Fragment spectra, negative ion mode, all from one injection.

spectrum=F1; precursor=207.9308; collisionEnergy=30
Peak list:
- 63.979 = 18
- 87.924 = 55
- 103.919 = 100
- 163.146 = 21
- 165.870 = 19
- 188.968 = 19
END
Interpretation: Likely inorganic or metal-containing ion. (p = 0.65). It comes off at 2 s.

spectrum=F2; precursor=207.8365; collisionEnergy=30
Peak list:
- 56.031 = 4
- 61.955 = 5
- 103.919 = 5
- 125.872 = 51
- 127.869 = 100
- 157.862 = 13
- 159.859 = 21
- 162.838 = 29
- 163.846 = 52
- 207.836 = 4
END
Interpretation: Likely inorganic or metal-containing ion. (p = 0.80). It comes off at 47 s.

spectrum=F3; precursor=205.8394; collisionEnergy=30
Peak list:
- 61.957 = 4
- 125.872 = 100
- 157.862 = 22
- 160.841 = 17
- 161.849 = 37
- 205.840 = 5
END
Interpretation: Likely inorganic or metal-containing ion. (p = 0.80). It comes off at 47 s.

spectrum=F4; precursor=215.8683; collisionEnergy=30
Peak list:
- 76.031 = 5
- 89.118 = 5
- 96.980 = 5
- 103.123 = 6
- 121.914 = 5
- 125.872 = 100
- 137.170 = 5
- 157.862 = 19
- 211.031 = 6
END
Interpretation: Likely inorganic or metal-containing ion. (p = 0.65). It comes off at 47 s.

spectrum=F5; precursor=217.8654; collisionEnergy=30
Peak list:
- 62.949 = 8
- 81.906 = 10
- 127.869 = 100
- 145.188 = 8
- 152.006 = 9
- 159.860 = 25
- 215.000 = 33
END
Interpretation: Likely inorganic or metal-containing ion. (p = 0.65). It comes off at 47 s.

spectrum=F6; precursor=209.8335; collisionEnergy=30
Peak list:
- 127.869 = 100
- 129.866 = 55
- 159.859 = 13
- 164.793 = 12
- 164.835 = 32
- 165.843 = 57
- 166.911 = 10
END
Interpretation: Likely inorganic or metal-containing ion. (p = 0.80). It comes off at 47 s.

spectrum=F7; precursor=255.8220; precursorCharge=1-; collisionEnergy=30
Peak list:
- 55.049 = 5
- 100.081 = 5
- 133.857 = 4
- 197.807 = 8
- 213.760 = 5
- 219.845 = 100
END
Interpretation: Likely inorganic or metal-containing ion. (p = 0.65). It comes off at 49 s.

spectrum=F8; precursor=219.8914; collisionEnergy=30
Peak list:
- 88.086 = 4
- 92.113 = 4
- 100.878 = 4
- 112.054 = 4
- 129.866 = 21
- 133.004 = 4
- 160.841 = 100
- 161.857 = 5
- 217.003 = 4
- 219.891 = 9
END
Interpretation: Likely inorganic or metal-containing ion. (p = 0.80). It comes off at 50 s.

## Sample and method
Mass spectrometer: Thermo Q Exactive HF-X Orbitrap
Run type: pooled QC
Method: data-dependent MS2, negative mode
Sample: material: Hep3B Cells; chromatography: Reversed phase; Thermo Accucore C30 (150 x 2.1mm,2.6um)
Dataset: Hep3B PNPLA3 wild type and PNPLA3(I148M) lipidomics
Repository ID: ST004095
